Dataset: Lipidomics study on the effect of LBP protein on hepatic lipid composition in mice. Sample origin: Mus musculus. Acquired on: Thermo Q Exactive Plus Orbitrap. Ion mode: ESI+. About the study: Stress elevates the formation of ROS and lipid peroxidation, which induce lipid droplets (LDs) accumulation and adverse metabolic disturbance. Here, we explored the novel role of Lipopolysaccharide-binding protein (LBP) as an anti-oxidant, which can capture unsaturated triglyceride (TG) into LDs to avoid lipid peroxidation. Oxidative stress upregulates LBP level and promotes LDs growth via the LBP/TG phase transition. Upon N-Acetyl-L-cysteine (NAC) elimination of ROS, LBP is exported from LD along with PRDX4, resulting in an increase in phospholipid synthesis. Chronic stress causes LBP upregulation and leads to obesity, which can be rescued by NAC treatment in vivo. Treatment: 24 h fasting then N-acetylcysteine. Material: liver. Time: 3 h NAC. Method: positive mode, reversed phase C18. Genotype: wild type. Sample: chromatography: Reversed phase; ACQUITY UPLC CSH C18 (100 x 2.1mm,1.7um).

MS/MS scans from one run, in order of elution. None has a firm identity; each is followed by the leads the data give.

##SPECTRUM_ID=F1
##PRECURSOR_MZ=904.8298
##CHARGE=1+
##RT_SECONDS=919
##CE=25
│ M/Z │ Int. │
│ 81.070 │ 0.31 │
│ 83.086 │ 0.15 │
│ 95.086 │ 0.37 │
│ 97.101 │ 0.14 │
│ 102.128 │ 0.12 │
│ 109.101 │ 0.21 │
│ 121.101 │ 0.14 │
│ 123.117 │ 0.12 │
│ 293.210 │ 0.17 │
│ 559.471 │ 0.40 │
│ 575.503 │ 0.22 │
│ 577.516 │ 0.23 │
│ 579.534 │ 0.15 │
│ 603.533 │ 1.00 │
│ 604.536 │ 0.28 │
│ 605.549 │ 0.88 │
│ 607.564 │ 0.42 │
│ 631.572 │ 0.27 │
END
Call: Composition C57H110NO6+; not identified further. Confidence 0.99.
Fragment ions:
- 81.070: C6H9+
- 83.086: C6H11+
- 95.086: C7H11+
- 97.101: C7H13+
- 109.101: C8H13+
- 121.101: C9H13+
- 123.117: C9H15+
- 575.503: C37H67O4+
- 579.534: C37H71O4+
- 605.549: C39H73O4+

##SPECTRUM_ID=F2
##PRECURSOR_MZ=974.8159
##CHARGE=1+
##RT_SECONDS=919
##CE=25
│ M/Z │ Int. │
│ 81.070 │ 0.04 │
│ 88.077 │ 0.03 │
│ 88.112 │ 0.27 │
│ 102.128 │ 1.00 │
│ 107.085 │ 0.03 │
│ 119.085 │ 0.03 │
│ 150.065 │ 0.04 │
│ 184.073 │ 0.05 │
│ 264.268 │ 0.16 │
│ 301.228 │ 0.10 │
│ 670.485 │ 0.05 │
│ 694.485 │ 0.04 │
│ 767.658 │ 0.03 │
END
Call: Tentative composition C63H108NO6+. Confidence 0.83.

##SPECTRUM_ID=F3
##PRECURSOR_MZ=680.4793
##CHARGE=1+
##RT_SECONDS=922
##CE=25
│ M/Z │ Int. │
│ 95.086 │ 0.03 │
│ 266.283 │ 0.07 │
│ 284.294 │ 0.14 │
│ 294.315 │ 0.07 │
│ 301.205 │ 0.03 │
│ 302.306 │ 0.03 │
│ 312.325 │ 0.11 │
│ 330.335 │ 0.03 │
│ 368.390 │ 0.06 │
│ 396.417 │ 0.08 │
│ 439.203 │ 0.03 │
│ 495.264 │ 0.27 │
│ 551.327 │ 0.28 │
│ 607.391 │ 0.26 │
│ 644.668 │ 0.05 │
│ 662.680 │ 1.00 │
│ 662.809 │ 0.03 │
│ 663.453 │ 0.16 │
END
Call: Composition C42H67NO4P+; not identified further. This ion alone may not settle the call.
